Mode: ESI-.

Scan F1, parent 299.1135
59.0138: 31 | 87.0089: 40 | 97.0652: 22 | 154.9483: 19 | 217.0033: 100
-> The ion is C14H19O7-. This scan alone may not settle the call. The spectrum may be mixed. RT = 3.2 min Energy setting: 30.

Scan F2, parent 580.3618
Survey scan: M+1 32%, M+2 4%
224.0689: 9 <C7H15NO5P-> | 281.2486: 100 <C18H33O2-> | 282.2525: 6 | 506.3253: 50 <C25H49NO7P- (C3H6O2 lost)>
-> Tentatively the lipid LPC 18:1 (C26H52NO7P, [M+CH3COO]-). Estimated probability 0.58. RT = 3.2 min Energy setting: 30.

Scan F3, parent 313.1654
59.0137: 100 <C2H3O2-> | 75.0084: 22 <C2H3O3-> | 87.0093: 25 <C3H3O3-> | 91.0219: 34 | 310.8920: 20 | 313.1689: 24 <C16H25O6- precursor>
-> The ion is C16H25O6-. This scan alone may not settle the call. Estimated probability 0.92. The spectrum may be mixed. RT = 3.2 min Energy setting: 30.

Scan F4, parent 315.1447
59.0137: 100 <C2H3O2-> | 70.0298: 57 | 87.0087: 24 <C3H3O3-> | 143.0726: 19 | 196.9772: 14 | 315.1440: 23 <C15H23O7- precursor>
-> Ion formula probably C15H23O7-. This scan alone may not settle the call. Estimated probability 0.84. The spectrum may be mixed. RT = 3.2 min Energy setting: 30.

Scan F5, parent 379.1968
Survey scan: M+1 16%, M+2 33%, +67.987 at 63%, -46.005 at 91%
53.9891: 65 | 57.0346: 69 <C3H5O-> | 61.9885: 68 | 73.0298: 68 <C3H5O2-> | 97.0660: 100 <C6H9O-> | 297.2418: 84
-> Ion formula probably C17H31O9-. Estimated probability 0.61. RT = 3.2 min Energy setting: 30.

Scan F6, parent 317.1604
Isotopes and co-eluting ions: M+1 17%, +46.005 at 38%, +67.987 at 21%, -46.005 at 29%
57.0086: 15 | 57.0345: 14 <C3H5O-> | 59.0138: 100 <C2H3O2-> | 87.0086: 32 <C3H3O3-> | 87.0453: 16 <C4H7O2-> | 99.0455: 45 <C5H7O2-> | 114.0734: 13 | 143.0717: 14 <C7H11O3- (C8H14O4 lost)> | 235.9747: 25 | 257.1043: 16 | 317.1598: 32 <C15H25O7- precursor>
-> Ion formula probably C15H25O7-. Estimated probability 0.84. RT = 3.2 min Energy setting: 30.

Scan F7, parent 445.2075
59.0138: 100 <C2H3O2-> | 87.0090: 26 <C3H3O3-> | 131.8337: 27 | 133.1306: 28
-> Ion formula probably C21H33O10-. This ion alone may not settle the call. Estimated probability 0.89. The spectrum may be mixed. RT = 3.2 min Energy setting: 30.

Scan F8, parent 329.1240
59.0140: 100 <C2H3O2-> | 73.0290: 25 <C3H5O2-> | 87.0089: 67 <C3H3O3-> | 113.0605: 26 <C6H9O2-> | 116.8441: 27 | 143.0708: 35 <C7H11O3- (C8H10O5 lost)> | 252.2539: 27
-> Ion formula probably C15H21O8-. This scan alone may not settle the call. Estimated probability 0.83. The spectrum may be mixed. RT = 3.2 min Energy setting: 30.

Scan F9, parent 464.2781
61.9880: 58 | 267.2335: 100 <C17H31O2- (C5H12NO5P lost)> | 429.5080: 28 | 435.1178: 31
-> Ion formula probably C22H43NO7P-. Likely class: Glycerophospholipids. This scan alone may not settle the call. Estimated probability 0.87. RT = 3.2 min Energy setting: 30.

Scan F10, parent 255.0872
167.0719: 100 <C9H11O3- (C3H4O3 lost)> | 211.1339: 81
-> The ion is C12H15O6-. This scan alone may not settle the call. Estimated probability 0.97. The spectrum may be mixed. RT = 3.2 min Energy setting: 30.
Candidates for C12H16O6 [M-H]-, with the chance of each: 8% 2-acetyloxybicyclo[2.2.2]octane-1,2-dicarboxylic acid, CC(=O)OC1(C(=O)O)CC2CCC1(C(=O)O)CC2; 5% 2,3-bis(2-ethenoxyethyl)but-2-enedioic acid, C=COCCC(C(=O)O)=C(CCOC=C)C(=O)O; 4% O=C1C(O)C(O)C(O)C(=O)C1C1CCC2OC2C1; 4% C=C(O)C(=O)OC(C=C(C)C(=O)O)C1CCCO1; 79% something else

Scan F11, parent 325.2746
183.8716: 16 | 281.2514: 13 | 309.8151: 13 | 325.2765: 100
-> The ion is C20H37O3-. This scan alone may not settle the call. The spectrum may be mixed. RT = 3.2 min Energy setting: 30.

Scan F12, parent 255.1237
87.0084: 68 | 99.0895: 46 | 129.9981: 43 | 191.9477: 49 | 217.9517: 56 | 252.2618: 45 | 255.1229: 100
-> The ion is C13H19O5-. This scan alone may not settle the call. The spectrum may be mixed. RT = 3.2 min Energy setting: 30.

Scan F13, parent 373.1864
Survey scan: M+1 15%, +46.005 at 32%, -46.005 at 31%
59.0139: 100 <C2H3O2-> | 126.1081: 18 | 126.1434: 16
-> Ion formula probably C18H29O8-. Estimated probability 0.64. RT = 3.2 min Energy setting: 30.

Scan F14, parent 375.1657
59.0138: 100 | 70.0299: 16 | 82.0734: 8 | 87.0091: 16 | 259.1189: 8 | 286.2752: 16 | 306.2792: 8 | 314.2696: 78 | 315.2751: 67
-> The ion is C17H27O9-. This scan alone may not settle the call. Some main peaks are unassigned, so the spectrum may be mixed. The spectrum may be mixed. RT = 3.2 min Energy setting: 30.

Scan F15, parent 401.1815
59.0138: 100 <C2H3O2-> | 178.2042: 14 | 180.8168: 13 | 220.1956: 14
-> Ion formula probably C19H29O9-. This scan alone may not settle the call. Estimated probability 0.89. The spectrum may be mixed. RT = 3.2 min Energy setting: 30.

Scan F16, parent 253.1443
63.0248: 18 <C5H3- (C9H18O4 lost)> | 139.8654: 19 | 146.1863: 19 | 209.1555: 100 <C13H21O2- (CO2 lost)> | 253.1472: 22 <C14H21O4- precursor>
-> Ion formula probably C14H21O4-. Estimated probability 0.89. The spectrum may be mixed. RT = 3.2 min Energy setting: 30.

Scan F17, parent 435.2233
59.0138: 100 <C2H3O2-> | 419.1199: 5
-> The ion is C20H35O10-. This scan alone may not settle the call. Estimated probability 0.94. The spectrum may be mixed. RT = 3.2 min Energy setting: 30.

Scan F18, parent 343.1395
59.0139: 100 <C2H3O2-> | 64.0130: 25 | 82.9831: 26 | 87.0090: 29 <C3H3O3->
-> Ion formula probably C16H23O8-. Estimated probability 0.84. The spectrum may be mixed. RT = 3.2 min Energy setting: 30.

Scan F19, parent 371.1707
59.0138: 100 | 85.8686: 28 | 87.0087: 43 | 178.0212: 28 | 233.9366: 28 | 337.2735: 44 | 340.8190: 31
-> Ion formula probably C18H27O8-. This scan alone may not settle the call. The spectrum may be mixed. RT = 3.2 min Energy setting: 30.

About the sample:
Organism or sample type: Caenorhabditis elegans
MS platform: Thermo Orbitrap ID-X Tribrid
Preparation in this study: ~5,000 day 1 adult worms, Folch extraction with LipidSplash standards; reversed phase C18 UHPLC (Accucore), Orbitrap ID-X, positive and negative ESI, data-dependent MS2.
Genotype: wild type
Method: negative mode lipidomics, C18
Material: whole worms (day 1 adults)
Time: day 1 adult
Medium: NGM plates with OP50, 51 mM NaCl
Title: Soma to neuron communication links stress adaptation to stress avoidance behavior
